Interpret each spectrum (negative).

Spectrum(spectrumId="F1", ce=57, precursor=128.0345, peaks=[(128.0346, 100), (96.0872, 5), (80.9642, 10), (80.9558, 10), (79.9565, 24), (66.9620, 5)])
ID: Tentative composition C5H6NO3-. Retention 0.4 min.

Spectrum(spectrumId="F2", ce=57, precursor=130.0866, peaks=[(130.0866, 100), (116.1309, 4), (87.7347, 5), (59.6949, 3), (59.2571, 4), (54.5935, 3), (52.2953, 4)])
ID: Tentative composition C6H12NO2-. A better scan would help confirm this. Retention 0.4 min.

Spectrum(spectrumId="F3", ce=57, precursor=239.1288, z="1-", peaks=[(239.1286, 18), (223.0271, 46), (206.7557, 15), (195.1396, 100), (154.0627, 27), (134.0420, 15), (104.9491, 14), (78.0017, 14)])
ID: Composition C13H19O4-; not identified further. A better scan would help confirm this. Retention 0.4 min.

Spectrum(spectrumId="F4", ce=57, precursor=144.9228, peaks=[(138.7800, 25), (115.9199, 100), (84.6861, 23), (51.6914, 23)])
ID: Reads as inorganic or metal-containing ion. A better scan would help confirm this. The spectrum may be mixed. Retention 0.4 min.

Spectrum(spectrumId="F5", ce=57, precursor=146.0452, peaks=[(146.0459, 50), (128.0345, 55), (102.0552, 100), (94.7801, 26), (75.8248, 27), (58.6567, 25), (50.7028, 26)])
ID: Likely glutamic acid, NC(CCC(=O)O)C(=O)O or a close isomer (C5H9NO4, [M-H]-). Retention 0.4 min.
Peak formulas, by exact mass: 146.0459 = C5H8NO4- (precursor); 128.0345 = C5H6NO3-; 102.0552 = C4H8NO2-
Possible structures for C5H9NO4 [M-H]- (probability): glutamic acid, NC(CCC(=O)O)C(=O)O (0.48); other (0.52)

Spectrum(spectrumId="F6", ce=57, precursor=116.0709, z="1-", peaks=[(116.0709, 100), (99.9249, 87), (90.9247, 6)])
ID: Composition C5H10NO2-; not identified further. A better scan would help confirm this. Retention 0.4 min.

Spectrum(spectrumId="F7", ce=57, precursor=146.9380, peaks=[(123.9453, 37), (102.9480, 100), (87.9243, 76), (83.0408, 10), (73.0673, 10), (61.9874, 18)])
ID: Reads as inorganic or metal-containing ion. Retention 0.4 min.

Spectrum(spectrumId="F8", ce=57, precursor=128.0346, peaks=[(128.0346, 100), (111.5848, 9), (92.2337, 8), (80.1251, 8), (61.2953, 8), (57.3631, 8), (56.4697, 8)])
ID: Composition C5H6NO3-; not identified further. A better scan would help confirm this. Retention 0.4 min.

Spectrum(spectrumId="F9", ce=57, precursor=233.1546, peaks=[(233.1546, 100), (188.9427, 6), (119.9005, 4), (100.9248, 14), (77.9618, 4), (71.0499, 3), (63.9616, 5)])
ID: Reads as inorganic or metal-containing ion. Retention 0.4 min.

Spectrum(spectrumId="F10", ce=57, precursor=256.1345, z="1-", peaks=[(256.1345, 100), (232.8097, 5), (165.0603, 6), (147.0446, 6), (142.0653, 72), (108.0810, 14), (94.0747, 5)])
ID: Tentative composition C16H18NO2-. Retention 0.4 min.
Peak formulas, by exact mass: 256.1345 = C16H18NO2- (precursor); 147.0446 = C9H7O2-; 142.0653 = C10H8N-; 108.0810 = C7H10N-

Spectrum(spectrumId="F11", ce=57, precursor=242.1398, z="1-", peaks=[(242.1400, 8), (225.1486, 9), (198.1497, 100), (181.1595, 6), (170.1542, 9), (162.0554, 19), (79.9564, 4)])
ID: Tentative composition C12H20NO4-. Retention 0.4 min.
Peak formulas, by exact mass: 242.1400 = C12H20NO4- (precursor); 198.1497 = C11H20NO2-; 170.1542 = C10H20NO-; 162.0554 = C9H8NO2-

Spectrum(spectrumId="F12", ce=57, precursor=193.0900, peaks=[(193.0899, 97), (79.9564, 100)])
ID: Ion C8H17O3S-, likely [M-H]- of C8H18O3S; structure open. Retention 0.5 min.
Possible structures for C8H18O3S [M-H]- (probability): octane-1-sulfonic acid, CCCCCCCCS(=O)(=O)O (0.21); 5-methylheptane-1-sulfonic acid, CCC(C)CCCCS(=O)(=O)O (0.03); other (0.76)

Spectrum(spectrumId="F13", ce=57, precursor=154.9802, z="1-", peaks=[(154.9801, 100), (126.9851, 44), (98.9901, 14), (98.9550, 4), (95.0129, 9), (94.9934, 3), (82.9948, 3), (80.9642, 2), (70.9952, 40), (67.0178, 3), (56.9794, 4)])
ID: Ion C6H3O3S-, likely [M-H]- of C6H4O3S; structure open. Retention 0.4 min.
Peak formulas, by exact mass: 154.9801 = C6H3O3S- (precursor); 126.9851 = C5H3O2S-; 98.9901 = C4H3OS-; 95.0129 = C5H3O2-; 82.9948 = C4H3S-; 70.9952 = C3H3S-; 67.0178 = C4H3O-; 56.9794 = C2HS-
Possible structures for C6H4O3S [M-H]- (probability): 2-hydroxy-6-sulfanylcyclohexa-2,5-diene-1,4-dione, O=C1C=C(O)C(=O)C(S)=C1 (0.19); 2-hydroxy-3-sulfanylcyclohexa-2,5-diene-1,4-dione, O=C1C=CC(=O)C(S)=C1O (0.19); thieno[3,2-b]furan-2,5-diol, Oc1cc2sc(O)cc2o1 (0.04); other (0.58)

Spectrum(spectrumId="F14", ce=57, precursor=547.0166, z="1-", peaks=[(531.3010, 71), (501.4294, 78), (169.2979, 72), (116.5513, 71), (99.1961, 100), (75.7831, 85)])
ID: Tentative composition C20H19O14S2-. Another ion of the same compound would help confirm this. Much of the strong signal is not assigned to this ion. Retention 0.4 min.

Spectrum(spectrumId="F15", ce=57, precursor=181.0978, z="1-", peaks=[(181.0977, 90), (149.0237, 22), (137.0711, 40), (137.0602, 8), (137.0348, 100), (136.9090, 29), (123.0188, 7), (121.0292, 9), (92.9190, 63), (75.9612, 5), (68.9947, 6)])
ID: Ion C9H13N2O2-, likely [M-H]- of C9H14N2O2; structure open. Retention 0.5 min.
Peak formulas, by exact mass: 181.0977 = C9H13N2O2- (precursor); 137.0711 = C7H9N2O-; 137.0602 = C8H9O2-; 137.0348 = C6H5N2O2-; 123.0188 = C5H3N2O2-; 121.0292 = C7H5O2-
Possible structures for C9H14N2O2 [M-H]- (probability): 5-pentan-2-yl-1H-pyrimidine-2,4-dione, CCCC(C)c1c[nH]c(=O)[nH]c1=O (0.26); CCC1(CC)C(=O)NC(=O)N=C1C (in silico) (0.07); 6-methyl-5-(2-methylpropyl)-1H-pyrimidine-2,4-dione, Cc1[nH]c(=O)[nH]c(=O)c1CC(C)C (0.05); 5,5-diethyl-2-methyl-1H-pyrimidine-4,6-dione, CCC1(CC)C(=O)N=C(C)NC1=O (0.03); other (0.59)

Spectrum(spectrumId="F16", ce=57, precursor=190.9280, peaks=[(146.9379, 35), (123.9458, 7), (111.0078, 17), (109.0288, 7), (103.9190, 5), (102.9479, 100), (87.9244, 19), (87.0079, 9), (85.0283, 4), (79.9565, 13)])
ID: Reads as inorganic or metal-containing ion. Retention 0.4 min.

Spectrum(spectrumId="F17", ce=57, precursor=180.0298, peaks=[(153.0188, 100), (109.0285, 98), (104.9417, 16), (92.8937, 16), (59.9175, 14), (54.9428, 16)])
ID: Tentative composition C8H6NO4-. Retention 0.4 min.
Peak formulas, by exact mass: 153.0188 = C7H5O4-; 109.0285 = C6H5O2-

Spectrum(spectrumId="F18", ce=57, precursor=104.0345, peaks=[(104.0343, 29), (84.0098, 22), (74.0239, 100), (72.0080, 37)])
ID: Ion C3H6NO3-, likely [M-H]- of C3H7NO3; structure open. Retention 0.4 min.
Peak formulas, by exact mass: 104.0343 = C3H6NO3- (precursor); 74.0239 = C2H4NO2-; 72.0080 = C2H2NO2-
Possible structures for C3H7NO3 [M-H]- (probability): SERINE, NC(CO)C(=O)O (0.16); other (0.84)

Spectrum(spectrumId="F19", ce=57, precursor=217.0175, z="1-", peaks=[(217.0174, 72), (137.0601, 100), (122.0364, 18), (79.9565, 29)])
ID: Ion C8H9O5S-, likely [M-H]- of C8H10O5S; structure open. Class: Organic sulfuric acids and derivatives. Retention 0.4 min.
Peak formulas, by exact mass: 217.0174 = C8H9O5S- (precursor); 137.0601 = C8H9O2-
Possible structures for C8H10O5S [M-H]- (probability): 2-methoxy-4-methylphenol sulfate, COc1cc(C)ccc1OS(=O)(=O)O (0.39); other (0.61)

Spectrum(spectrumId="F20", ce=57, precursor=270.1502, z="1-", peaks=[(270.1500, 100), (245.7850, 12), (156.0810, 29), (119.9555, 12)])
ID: Tentative composition C17H20NO2-. A better scan would help confirm this. Retention 0.4 min.
Peak formulas, by exact mass: 270.1500 = C17H20NO2- (precursor); 156.0810 = C11H10N-

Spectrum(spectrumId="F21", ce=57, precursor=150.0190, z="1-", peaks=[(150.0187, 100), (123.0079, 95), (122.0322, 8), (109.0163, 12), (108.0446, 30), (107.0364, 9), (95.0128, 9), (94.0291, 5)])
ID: Tentative composition C7H4NO3-. Retention 0.4 min.
Peak formulas, by exact mass: 150.0187 = C7H4NO3- (precursor); 95.0128 = C5H3O2-; 94.0291 = C5H4NO-
Possible structures for C7H5NO3 [M-H]- (probability): N-(3,6-dioxocyclohexa-1,4-dien-1-yl)formamide, O=CNC1=CC(=O)C=CC1=O (0.07); 1,3-benzoxazole-4,7-diol, Oc1ccc(O)c2ocnc12 (0.06); O=CNC1=CC(=O)C(=O)C=C1 (in silico) (0.05); 1,3-benzoxazole-6,7-diol, Oc1ccc2ncoc2c1O (0.03); other (0.79)

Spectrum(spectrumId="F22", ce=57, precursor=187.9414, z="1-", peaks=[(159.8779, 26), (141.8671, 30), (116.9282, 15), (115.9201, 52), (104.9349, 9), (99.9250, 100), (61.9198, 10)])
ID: Reads as inorganic or metal-containing ion. Retention 0.4 min.

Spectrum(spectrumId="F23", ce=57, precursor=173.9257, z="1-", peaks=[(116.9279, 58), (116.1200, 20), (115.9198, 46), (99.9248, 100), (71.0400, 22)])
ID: Reads as metal adduct ion. Retention 0.4 min.

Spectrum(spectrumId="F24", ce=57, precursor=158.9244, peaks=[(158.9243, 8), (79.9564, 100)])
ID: Likely (sulfodisulfanyl)methane, CSSS(=O)(=O)O (CH4O3S3, [M-H]-). A better scan would help confirm this. Retention 0.4 min.
Possible structures for CH4O3S3 [M-H]- (probability): (sulfodisulfanyl)methane, CSSS(=O)(=O)O (0.73); other (0.27)

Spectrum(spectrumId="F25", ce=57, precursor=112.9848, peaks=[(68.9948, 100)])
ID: Likely Trifluoroacetic acid, O=C(O)C(F)(F)F (C2HF3O2, [M-H]-). Class: Carboxylic acids and derivatives. A better scan would help confirm this. Retention 0.4 min.
Peak formulas, by exact mass: 68.9948 = CF3-
Possible structures for C2HF3O2 [M-H]- (probability): Trifluoroacetic acid, O=C(O)C(F)(F)F (0.77); other (0.23)

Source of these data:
Acquired on: Thermo Q Exactive HF hybrid Orbitrap
Study design: Brain Heart Infusion bacterial growth medium was spiked with individual drugs to test whether drugs remain intact. These medium-only samples were compared with drug-treated stool-derived communities from another study. Each drug was run in positive and negative HILIC mode.
Treatment: vehicle (DMSO)
Material: bacterial growth medium
Run type: medium control
Dose: 20 µM
Medium: Brain Heart Infusion
Data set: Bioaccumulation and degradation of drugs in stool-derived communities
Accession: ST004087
